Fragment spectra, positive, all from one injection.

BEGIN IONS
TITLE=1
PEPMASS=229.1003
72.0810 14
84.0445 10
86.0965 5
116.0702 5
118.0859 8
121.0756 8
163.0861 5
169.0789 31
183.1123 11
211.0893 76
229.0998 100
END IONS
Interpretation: Candidate ion formulas, none certain: C10H17N2O2S+ (score 0.80, explains 100%). Top candidate: [M+H]+ of C10H16N2O2S. Losses from the precursor: H2O to 211.0893, C2H4O2 to 169.0789. Small ions: 121.0756 C7H9N2+, 118.0859 C5H12NO2+, 116.0702 C5H10NO2+, 86.0965 C5H12N+, 84.0445 C4H6NO+, 72.0810 C4H10N+. RT 5.9 min.

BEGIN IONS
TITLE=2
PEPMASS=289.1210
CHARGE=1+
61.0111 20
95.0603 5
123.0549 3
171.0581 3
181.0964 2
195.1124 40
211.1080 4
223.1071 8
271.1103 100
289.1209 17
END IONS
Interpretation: Candidate ion formulas, none certain: C12H21N2O4S+ (score 0.87, explains 79%). Top candidate: [M+H]+ of C12H20N2O4S. If C12H21N2O4S+: assigned ions: 271.1103 C12H19N2O3S+, 223.1071 C11H15N2O3+, 195.1124 C10H15N2O2+, 95.0603 C5H7N2+, 61.0111 C2H5S+. Losses from the precursor: H2O to 271.1103. RT 5.9 min.

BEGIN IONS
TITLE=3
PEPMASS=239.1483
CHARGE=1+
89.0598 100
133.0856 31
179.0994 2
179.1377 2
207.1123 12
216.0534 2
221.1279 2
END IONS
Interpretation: Candidate ion formulas, none certain: C10H23O6+ (score 0.78, explains 49%). Top candidate: [M+H]+ of C10H22O6. Small ions: 133.0856 C6H13O3+, 89.0598 C4H9O2+. Possible markers: 133.0856 (polyethylene glycol unit), 89.0598 (polyethylene glycol unit). RT 5.9 min.

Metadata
Run details: method: positive ionization, MS/MS, C18 HPLC-HRMS; run type: pooled QC
Data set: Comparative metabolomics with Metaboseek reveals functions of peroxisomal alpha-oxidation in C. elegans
Tags: metabolomics, C. elegans, alpha-oxidation, beta-oxidation, peroxisome, comparative
